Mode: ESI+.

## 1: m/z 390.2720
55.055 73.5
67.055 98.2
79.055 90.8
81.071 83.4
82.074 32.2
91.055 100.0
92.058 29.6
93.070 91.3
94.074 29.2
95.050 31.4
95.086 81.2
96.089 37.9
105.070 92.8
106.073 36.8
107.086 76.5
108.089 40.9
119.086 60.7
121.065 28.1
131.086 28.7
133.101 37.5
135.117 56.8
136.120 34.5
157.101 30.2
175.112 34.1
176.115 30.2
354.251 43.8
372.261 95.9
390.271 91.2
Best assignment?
The ion is C24H37O4+. Likely class: Steroids and steroid derivatives. The selected precursor is its M+1 isotope peak. (p = 0.97). It comes off at 5.2 min. Energy setting: 60.

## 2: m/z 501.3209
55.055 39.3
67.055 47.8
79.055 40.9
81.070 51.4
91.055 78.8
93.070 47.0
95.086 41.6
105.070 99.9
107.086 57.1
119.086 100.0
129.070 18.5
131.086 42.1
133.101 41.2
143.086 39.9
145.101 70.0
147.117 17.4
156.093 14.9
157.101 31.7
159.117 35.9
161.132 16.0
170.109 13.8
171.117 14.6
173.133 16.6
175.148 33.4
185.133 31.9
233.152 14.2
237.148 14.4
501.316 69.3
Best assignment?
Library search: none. No formula scored well. By mass alone: 131.086 C10H11+, 119.086 C9H11+, 107.086 C8H11+, 105.070 C8H9+, 95.086 C7H11+, 93.070 C7H9+, 91.055 C7H7+, 81.070 C6H9+. It comes off at 5.2 min. Energy setting: 60.

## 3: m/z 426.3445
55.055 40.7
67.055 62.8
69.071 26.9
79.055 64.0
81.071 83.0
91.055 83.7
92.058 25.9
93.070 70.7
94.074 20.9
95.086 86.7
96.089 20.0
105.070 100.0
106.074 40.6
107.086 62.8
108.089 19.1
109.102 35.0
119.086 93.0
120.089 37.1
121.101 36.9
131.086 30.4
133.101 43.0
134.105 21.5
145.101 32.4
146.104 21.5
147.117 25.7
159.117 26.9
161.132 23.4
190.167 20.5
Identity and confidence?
The ion is C29H45O2+. The selected precursor is its M+1 isotope peak. (p = 0.97). It comes off at 5.3 min. Energy setting: 60.

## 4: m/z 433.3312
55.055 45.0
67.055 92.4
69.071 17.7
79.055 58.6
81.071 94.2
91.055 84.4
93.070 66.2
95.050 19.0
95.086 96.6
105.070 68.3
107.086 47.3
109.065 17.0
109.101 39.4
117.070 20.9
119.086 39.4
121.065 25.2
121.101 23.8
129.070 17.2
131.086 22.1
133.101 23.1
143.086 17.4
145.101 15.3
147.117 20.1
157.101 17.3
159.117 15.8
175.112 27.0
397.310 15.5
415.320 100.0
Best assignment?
Main product ions: 95.086 C7H11+, 91.055 C7H7+, 81.071 C6H9+, 67.055 C5H7+. The ion is C27H45O4+. (p = 0.99). It comes off at 5.4 min. Energy setting: 60.
Candidates for C27H44O4 [M+H]+, with the chance of each: Calcitetrol, C=C1C(=CC=C2CCCC3(C)C2CCC3C(C)CCC(O)C(C)(C)O)CC(O)CC1O (40%); something else (60%)

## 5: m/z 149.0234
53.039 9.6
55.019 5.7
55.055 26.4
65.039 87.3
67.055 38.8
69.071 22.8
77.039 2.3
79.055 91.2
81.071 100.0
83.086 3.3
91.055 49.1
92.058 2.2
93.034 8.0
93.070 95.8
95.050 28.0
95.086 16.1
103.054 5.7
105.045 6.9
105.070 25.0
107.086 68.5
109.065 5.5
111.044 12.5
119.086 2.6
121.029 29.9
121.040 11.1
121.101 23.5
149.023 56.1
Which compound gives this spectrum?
Peaks explained: 121.029 C7H5O2+, 93.034 C6H5O+, 65.039 C5H5+. Best ion formula, uncertain: C8H5O3+. Some main peaks are unassigned, so the spectrum may be mixed. The spectrum may be mixed. It comes off at 5.5 min. Energy setting: 60.

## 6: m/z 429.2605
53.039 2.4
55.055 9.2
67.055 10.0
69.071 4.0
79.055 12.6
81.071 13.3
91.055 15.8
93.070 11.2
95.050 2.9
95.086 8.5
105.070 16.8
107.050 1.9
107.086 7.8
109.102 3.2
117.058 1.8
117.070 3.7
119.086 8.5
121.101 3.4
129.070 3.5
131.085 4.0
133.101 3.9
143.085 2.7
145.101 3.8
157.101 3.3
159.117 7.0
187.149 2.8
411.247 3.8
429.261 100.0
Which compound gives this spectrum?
Ion C24H38NaO5+, likely [M+Na]+ of C24H38O5; structure open. (p = 0.73). It comes off at 5.5 min. Energy setting: 60.
Candidates for C24H38O5 [M+Na]+, with the chance of each: 3-Dehydrocholic acid, CC(CCC(=O)O)C1CCC2C3C(O)CC4CC(=O)CCC4(C)C3CC(O)C12C (5%); Alfaprostol, COC(=O)CCCC=CCC1C(O)CC(O)C1C#CC(O)CCC1CCCCC1 (4%); C=C(C)C(=O)OCCCCCCC=COC=CCCCCCCOC(=O)C(=C)C (4%); something else (87%)

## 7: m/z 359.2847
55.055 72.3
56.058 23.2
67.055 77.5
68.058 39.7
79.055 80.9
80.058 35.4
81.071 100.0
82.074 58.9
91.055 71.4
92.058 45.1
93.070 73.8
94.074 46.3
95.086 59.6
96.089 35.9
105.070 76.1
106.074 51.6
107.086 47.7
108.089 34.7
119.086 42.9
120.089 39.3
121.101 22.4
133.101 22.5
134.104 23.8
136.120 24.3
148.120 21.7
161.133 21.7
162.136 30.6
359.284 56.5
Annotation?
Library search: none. No formula scored well. By mass alone: 119.086 C9H11+, 107.086 C8H11+, 105.070 C8H9+, 95.086 C7H11+, 93.070 C7H9+, 91.055 C7H7+, 81.071 C6H9+, 79.055 C6H7+. It comes off at 5.6 min. Energy setting: 60.

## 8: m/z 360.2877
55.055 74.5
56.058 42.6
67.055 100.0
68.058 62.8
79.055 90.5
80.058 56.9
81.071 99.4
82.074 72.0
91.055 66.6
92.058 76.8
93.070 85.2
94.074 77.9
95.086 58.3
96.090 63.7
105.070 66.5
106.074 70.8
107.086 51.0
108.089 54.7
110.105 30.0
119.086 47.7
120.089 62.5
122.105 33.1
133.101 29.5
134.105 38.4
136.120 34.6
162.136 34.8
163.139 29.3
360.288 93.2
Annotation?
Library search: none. No formula scored well. By mass alone: 119.086 C9H11+, 107.086 C8H11+, 105.070 C8H9+, 95.086 C7H11+, 93.070 C7H9+, 91.055 C7H7+, 81.071 C6H9+, 79.055 C6H7+. It comes off at 5.7 min. Energy setting: 60.

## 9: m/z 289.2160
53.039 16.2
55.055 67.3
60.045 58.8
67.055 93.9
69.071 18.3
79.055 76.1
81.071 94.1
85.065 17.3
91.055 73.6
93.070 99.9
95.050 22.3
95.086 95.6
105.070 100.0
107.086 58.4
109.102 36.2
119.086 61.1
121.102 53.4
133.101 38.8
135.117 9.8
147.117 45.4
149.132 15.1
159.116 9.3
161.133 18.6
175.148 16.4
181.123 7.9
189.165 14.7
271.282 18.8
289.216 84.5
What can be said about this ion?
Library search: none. No formula scored well. By mass alone: 119.086 C9H11+, 107.086 C8H11+, 105.070 C8H9+, 95.086 C7H11+, 93.070 C7H9+, 91.055 C7H7+, 81.071 C6H9+, 79.055 C6H7+. It comes off at 5.7 min. Energy setting: 60.

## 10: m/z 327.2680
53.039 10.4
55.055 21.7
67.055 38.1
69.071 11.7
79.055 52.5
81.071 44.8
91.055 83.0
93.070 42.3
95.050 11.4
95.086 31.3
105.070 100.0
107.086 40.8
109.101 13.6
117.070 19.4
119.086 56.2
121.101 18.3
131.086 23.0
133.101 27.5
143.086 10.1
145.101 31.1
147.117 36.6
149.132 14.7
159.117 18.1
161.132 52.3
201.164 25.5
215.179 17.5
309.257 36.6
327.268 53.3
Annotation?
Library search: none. Ranked ion formulas (unconfirmed): C23H35O+, score 0.94. By mass alone: 119.086 C9H11+, 107.086 C8H11+, 105.070 C8H9+, 93.070 C7H9+, 91.055 C7H7+, 81.071 C6H9+, 79.055 C6H7+, 67.055 C5H7+. It comes off at 5.9 min. Energy setting: 60.

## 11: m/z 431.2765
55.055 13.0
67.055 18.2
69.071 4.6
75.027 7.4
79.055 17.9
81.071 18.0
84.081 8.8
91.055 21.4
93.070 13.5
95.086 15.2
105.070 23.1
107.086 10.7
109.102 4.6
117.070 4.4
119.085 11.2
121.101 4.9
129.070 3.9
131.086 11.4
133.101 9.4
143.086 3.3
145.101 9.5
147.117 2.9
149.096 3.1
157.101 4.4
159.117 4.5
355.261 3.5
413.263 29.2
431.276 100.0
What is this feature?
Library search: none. No formula scored well. By mass alone: 131.086 C10H11+, 105.070 C8H9+, 95.086 C7H11+, 93.070 C7H9+, 91.055 C7H7+, 81.071 C6H9+, 79.055 C6H7+, 67.055 C5H7+. It comes off at 6.0 min. Energy setting: 60.

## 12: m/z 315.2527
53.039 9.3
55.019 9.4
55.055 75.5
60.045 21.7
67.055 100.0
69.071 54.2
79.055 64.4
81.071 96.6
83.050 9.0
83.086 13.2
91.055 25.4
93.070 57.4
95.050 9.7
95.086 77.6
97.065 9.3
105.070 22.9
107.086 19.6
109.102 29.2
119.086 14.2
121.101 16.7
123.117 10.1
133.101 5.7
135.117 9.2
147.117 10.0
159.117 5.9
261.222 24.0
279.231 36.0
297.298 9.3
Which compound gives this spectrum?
Fragment formulas: 95.086 C7H11+, 81.071 C6H9+, 67.055 C5H7+, 55.055 C4H7+. Ion C18H35O4+, likely [M+H]+ of C18H34O4; structure open. Likely class: Fatty Acyls. (p = 0.90). It comes off at 6.1 min. Energy setting: 60.

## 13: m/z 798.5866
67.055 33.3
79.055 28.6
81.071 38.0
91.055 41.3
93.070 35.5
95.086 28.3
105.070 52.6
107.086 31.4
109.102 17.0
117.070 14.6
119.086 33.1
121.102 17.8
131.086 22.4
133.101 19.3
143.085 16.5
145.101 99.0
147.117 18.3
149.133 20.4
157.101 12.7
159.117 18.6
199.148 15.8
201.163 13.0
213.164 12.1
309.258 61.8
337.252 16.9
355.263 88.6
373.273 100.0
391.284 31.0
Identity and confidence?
The ion is C48H80NO8+. This ion alone may not settle the call. (p = 0.98). It comes off at 6.5 min. Energy setting: 60.

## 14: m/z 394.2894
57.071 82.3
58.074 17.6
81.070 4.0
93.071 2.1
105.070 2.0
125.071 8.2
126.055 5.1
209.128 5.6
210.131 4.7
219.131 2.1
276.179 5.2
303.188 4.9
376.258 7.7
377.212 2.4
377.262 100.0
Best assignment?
The ion is C21H37N4O3+. The selected precursor is its M+1 isotope peak. It comes off at 6.5 min. Energy setting: 60.

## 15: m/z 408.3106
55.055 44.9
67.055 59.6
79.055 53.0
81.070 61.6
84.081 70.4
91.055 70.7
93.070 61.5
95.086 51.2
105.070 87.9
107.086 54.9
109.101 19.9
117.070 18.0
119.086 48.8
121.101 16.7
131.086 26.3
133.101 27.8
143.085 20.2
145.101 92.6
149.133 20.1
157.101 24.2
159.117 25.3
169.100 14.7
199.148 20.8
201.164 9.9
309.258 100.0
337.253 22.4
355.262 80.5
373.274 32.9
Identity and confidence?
Fragments: 145.101 C11H13+, 105.070 C8H9+, 91.055 C7H7+. The ion is C24H42NO4+. Likely class: Steroids and steroid derivatives. (p = 1.00). It comes off at 6.5 min. Energy setting: 60.

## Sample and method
Source: Rattus norvegicus
MS platform: Thermo Q Exactive Orbitrap
Health: CCl4-induced liver fibrosis
Dose: 100 mg/kg body weight
Time: 2 weeks
Material: feces
Sample metadata: treatment: 40% CCl4 + corn oil(Two times each week)
Data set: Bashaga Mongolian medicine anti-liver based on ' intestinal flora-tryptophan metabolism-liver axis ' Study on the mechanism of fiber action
